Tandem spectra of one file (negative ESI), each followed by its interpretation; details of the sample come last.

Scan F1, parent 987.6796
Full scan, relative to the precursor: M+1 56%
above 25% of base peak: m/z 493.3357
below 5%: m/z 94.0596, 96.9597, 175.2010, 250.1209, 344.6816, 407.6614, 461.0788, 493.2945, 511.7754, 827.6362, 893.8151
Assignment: Ion formula probably C58H99O8S2-. Another ion of the same compound would help confirm this. Estimated probability 0.71. Eluted at 7.8 min. Energy setting: 30.
Peak formulas, by exact mass: 493.3357: C29H49O4S-

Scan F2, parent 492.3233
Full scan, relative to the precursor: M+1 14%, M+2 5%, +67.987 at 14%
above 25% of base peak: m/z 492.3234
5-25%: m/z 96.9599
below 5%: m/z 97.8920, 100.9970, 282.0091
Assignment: Likely CCC(C=CC(C)C1CCC2C3CC=C4CC(OS(=O)(=O)O)CCC4(C)C3CCC12C)C(C)C or a close isomer (C29H48O4S, [M-H]-). The selected precursor is its M+1 isotope peak. Estimated probability 0.76. Eluted at 7.5 min. Energy setting: 30.

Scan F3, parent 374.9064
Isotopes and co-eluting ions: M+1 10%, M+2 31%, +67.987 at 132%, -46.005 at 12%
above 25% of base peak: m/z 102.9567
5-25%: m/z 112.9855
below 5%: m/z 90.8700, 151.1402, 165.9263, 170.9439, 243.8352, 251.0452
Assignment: Reads as salt cluster ion (C5H5O10ClNa5-). Estimated probability 0.97. Eluted at 7.6 min. Energy setting: 30.

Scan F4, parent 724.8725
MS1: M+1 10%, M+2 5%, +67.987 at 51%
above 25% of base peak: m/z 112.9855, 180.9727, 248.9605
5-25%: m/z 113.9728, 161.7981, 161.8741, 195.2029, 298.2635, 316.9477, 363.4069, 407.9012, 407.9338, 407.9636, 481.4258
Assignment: Reads as salt cluster ion (C11H7O18F6Na8-). Estimated probability 0.87. Eluted at 7.6 min. Energy setting: 30.

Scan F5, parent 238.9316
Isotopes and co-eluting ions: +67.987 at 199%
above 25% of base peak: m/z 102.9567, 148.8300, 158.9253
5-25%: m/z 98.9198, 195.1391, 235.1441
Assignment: Likely inorganic or metal-containing ion. Estimated probability 0.80. Eluted at 7.6 min. Energy setting: 30.

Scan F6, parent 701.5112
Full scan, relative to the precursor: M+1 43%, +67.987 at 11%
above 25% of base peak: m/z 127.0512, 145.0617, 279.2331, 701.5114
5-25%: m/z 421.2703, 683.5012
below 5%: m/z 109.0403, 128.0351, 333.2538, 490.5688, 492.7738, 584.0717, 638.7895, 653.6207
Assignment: Ion formula probably C41H69N2O7-. Estimated probability 0.66. Eluted at 7.6 min. Energy setting: 30.
Peak formulas, by exact mass: 701.5114: C41H69N2O7- precursor | 683.5012: C41H67N2O6- (loss of H2O) | 421.2703: C23H37N2O5- | 333.2538: C20H33N2O2- | 279.2331: C18H31O2- | 145.0617: C5H9N2O3- | 128.0351: C5H6NO3- | 127.0512: C5H7N2O2- | 109.0403: C5H5N2O-

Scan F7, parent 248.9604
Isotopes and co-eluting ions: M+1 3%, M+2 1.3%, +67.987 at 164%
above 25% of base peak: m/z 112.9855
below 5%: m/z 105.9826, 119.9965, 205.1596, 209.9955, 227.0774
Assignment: Likely inorganic or metal-containing ion. Estimated probability 0.65. Eluted at 7.6 min. Energy setting: 30.

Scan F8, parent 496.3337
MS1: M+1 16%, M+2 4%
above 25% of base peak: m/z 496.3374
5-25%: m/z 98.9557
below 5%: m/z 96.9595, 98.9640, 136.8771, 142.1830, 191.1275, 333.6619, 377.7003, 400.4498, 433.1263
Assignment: Tentative formulas, best first: C24H52NO5P2- 0.09. Eluted at 7.7 min. Energy setting: 30.

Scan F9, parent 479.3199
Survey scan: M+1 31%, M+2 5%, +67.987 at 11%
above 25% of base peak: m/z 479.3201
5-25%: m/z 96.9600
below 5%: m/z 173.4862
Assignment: [M-H]- of C28H48O4S; a weak lead is CC(C)C(C)CCC(C)C1CCC2C3CC=C4CC(OS(=O)(=O)O)CCC4(C)C3CCC12C or something close to it. This scan alone may not settle the call. Estimated probability 0.67. Eluted at 7.6 min. Energy setting: 30.
Ranked candidates for C28H48O4S [M-H]-: CC(C)C(C)CCC(C)C1CCC2C3CC=C4CC(OS(=O)(=O)O)CCC4(C)C3CCC12C: 22% | CC1CCC2(C)C(=CCC3C2CCC2(C)C(C(C)CCC(OS(=O)(=O)O)C(C)C)CCC32)C1: 6% | CC(C)CCCC(C)C1CCC2C1(C)CCC1C3(C)CCC(OS(=O)(=O)O)CC3=CCC12C: 4% | other: 68%
Peak formulas, by exact mass: 479.3201: C28H47O4S- precursor | 96.9600: HO4S-

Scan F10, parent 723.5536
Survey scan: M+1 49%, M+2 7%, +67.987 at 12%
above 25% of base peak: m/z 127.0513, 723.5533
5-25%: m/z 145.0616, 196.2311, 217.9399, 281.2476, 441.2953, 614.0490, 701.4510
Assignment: Tentative formulas, best first: C41H75N2O8- 0.56. Under C41H75N2O8-: fragments: 441.2953 C23H41N2O6-, 281.2476 C18H33O2-, 145.0616 C5H9N2O3-, 127.0513 C5H7N2O2-. Eluted at 7.7 min. Energy setting: 30.

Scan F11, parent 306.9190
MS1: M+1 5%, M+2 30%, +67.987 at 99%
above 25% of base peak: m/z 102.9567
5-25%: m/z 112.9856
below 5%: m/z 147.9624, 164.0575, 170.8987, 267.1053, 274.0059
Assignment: Likely inorganic or metal-containing ion. Estimated probability 0.65. Eluted at 7.6 min. Energy setting: 30.

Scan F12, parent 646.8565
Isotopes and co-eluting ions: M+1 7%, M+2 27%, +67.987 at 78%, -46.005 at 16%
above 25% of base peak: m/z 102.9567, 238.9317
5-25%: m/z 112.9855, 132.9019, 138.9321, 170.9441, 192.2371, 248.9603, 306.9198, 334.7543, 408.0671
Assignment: Likely inorganic or metal-containing ion. Estimated probability 0.80. Eluted at 7.6 min. Energy setting: 30.

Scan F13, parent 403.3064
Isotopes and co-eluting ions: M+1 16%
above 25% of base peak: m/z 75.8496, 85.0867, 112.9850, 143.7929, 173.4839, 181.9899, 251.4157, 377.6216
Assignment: Ion formula probably C22H43O6-. Much of the strong signal is not assigned to this ion. Eluted at 7.6 min. Energy setting: 30.

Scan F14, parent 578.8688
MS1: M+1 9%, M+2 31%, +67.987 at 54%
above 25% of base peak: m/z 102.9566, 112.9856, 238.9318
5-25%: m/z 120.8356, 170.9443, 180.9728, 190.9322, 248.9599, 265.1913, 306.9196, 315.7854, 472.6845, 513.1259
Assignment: Likely inorganic or metal-containing ion. Estimated probability 0.80. Eluted at 7.5 min. Energy setting: 30.

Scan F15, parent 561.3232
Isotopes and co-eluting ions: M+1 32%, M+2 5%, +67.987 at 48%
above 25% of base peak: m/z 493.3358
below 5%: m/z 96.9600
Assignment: [M-H+HCOONa]- of C29H50O4S; a weak lead is beta-Sitosteryl sulfate, CCC(CCC(C)C1CCC2C3CC=C4CC(OS(=O)(=O)O)CCC4(C)C3CCC12C)C(C)C or something close to it. Another ion of the same compound would help confirm this. Estimated probability 0.62. Eluted at 7.7 min. Energy setting: 30.

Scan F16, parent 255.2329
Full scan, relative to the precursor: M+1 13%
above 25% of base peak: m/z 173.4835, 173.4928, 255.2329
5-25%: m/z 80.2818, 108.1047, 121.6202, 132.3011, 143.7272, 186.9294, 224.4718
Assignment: Ion formula probably C16H31O2-. This scan alone may not settle the call. Eluted at 7.6 min. Energy setting: 30.

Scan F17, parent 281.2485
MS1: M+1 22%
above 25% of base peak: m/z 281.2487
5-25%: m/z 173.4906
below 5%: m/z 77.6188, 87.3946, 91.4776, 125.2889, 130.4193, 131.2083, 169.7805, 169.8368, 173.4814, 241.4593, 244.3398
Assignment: Ion formula probably C18H33O2-. This scan alone may not settle the call. Eluted at 7.5 min. Energy setting: 30.

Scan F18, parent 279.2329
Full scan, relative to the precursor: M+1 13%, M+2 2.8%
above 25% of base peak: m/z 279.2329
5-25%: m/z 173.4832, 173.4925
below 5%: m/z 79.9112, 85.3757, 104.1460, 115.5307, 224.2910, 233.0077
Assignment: Ion formula probably C18H31O2-. This scan alone may not settle the call. Eluted at 7.7 min. Energy setting: 30.

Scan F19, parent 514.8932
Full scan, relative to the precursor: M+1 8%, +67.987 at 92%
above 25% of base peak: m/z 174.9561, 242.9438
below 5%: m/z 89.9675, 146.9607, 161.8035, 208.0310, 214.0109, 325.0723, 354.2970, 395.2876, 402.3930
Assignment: Likely inorganic or metal-containing ion. This scan alone may not settle the call. Estimated probability 0.78. Eluted at 7.6 min. Energy setting: 30.

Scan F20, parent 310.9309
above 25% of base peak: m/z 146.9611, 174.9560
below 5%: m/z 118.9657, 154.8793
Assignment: Likely inorganic or metal-containing ion. Estimated probability 0.80. The spectrum may be mixed. Eluted at 7.5 min. Energy setting: 30.

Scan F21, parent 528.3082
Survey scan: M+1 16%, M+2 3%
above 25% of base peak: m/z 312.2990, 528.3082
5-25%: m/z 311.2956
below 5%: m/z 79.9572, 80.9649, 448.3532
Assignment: Ion formula probably C28H47O7S-. The selected precursor is its M+1 isotope peak. Eluted at 7.7 min. Energy setting: 30.

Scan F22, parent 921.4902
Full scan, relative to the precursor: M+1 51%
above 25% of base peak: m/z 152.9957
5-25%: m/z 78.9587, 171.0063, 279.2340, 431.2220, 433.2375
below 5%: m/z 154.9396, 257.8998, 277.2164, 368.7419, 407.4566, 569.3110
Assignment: [M-H]- of C45H80O15P2; a weak lead is CCC=CC=CC=CCCCCCCCCCC(=O)OCC(O)COP(=O)(O)OCC(O)COP(=O)(O)OCC(O)COC(=O)CCCCCCCCC=CC=CCCCCC or something close to it. Estimated probability 0.52. Eluted at 7.7 min. Energy setting: 30.
Ranked candidates for C45H80O15P2 [M-H]-: CCC=CC=CC=CCCCCCCCCCC(=O)OCC(O)COP(=O)(O)OCC(O)COP(=O)(O)OCC(O)COC(=O)CCCCCCCCC=CC=CCCCCC: 42% | other: 58%
Peak formulas, by exact mass: 279.2340: C18H31O2- | 277.2164: C18H29O2- | 171.0063: C3H8O6P- | 152.9957: C3H6O5P- | 78.9587: O3P-

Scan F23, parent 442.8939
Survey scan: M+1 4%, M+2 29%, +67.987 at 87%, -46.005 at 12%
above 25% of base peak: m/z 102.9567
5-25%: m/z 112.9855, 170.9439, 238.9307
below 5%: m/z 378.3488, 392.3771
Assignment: Likely inorganic or metal-containing ion. Estimated probability 0.80. Eluted at 7.6 min. Energy setting: 30.

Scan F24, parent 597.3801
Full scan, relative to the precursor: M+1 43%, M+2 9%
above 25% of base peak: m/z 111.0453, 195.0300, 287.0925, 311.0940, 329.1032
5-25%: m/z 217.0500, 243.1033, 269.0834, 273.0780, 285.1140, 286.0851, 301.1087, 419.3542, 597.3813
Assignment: Ion formula probably C36H53O7-. Estimated probability 0.51. Eluted at 7.8 min. Energy setting: 30.
Peak formulas, by exact mass: 597.3813: C36H53O7- precursor | 419.3542: C27H47O3- | 329.1032: C18H17O6- | 311.0940: C18H15O5- | 301.1087: C17H17O5- | 287.0925: C16H15O5- | 286.0851: C16H14O5-• | 285.1140: C17H17O4- | 273.0780: C15H13O5- | 269.0834: C16H13O4- | 243.1033: C15H15O3- | 217.0500: C12H9O4- | 195.0300: C9H7O5- | 111.0453: C6H7O2-

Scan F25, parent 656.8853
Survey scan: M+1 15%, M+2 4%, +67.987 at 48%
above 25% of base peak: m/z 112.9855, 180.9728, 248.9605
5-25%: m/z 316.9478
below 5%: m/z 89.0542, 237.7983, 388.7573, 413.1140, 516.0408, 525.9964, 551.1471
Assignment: Likely inorganic or metal-containing ion. Estimated probability 0.80. Eluted at 7.6 min. Energy setting: 30.

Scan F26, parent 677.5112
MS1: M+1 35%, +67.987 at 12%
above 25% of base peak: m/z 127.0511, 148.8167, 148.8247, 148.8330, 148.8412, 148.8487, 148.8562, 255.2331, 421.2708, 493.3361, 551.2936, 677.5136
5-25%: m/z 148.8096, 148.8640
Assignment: Ion formula probably C39H69N2O7-. This scan alone may not settle the call. Much of the strong signal is not assigned to this ion. Eluted at 7.7 min. Energy setting: 30.

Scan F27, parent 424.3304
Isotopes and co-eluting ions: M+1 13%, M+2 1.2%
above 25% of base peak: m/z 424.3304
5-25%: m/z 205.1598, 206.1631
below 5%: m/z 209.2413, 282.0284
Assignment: Likely formula C29H44O2 ([M-H]-, ion C29H43O2-). The selected precursor is its M+1 isotope peak. Estimated probability 0.83. Eluted at 7.8 min. Energy setting: 30.

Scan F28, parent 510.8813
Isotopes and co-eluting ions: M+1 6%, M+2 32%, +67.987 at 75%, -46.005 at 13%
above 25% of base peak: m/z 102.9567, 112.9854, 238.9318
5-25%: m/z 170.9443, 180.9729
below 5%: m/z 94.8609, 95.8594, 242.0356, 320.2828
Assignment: Likely inorganic or metal-containing ion. Estimated probability 0.80. Eluted at 7.6 min. Energy setting: 30.

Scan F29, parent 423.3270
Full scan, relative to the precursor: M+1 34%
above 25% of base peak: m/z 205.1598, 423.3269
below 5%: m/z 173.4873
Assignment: Likely formula C29H44O2 ([M-H]-, ion C29H43O2-). This scan alone may not settle the call. Estimated probability 0.83. Eluted at 7.8 min. Energy setting: 30.
Ranked candidates for C29H44O2 [M-H]-: CC(C)(C)c1cc(Cc2cc(C(C)(C)C)cc(C(C)(C)C)c2O)c(O)c(C(C)(C)C)c1: 12% | Antioxidant 702, CC(C)(C)c1cc(Cc2cc(C(C)(C)C)c(O)c(C(C)(C)C)c2)cc(C(C)(C)C)c1O: 8% | 2,6-dibutyl-4-[(2,6-dibutyl-4-hydroxyphenyl)methyl]phenol, CCCCc1cc(Cc2c(CCCC)cc(O)cc2CCCC)cc(CCCC)c1O: 6% | CCCCCCCc1cc(C)cc(Cc2cc(C)cc(CCCCCCC)c2O)c1O: 5% | other: 69%
Peak formulas, by exact mass: 423.3269: C29H43O2- precursor | 205.1598: C14H21O-

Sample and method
Source: Helicoverpa armigera
MS platform: Thermo Fusion Tribrid Orbitrap
Material: whole larvae
Medium: artificial diet
Time: mid response (12-24 h)
Treatment: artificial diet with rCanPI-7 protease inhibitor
Method: negative mode
Sample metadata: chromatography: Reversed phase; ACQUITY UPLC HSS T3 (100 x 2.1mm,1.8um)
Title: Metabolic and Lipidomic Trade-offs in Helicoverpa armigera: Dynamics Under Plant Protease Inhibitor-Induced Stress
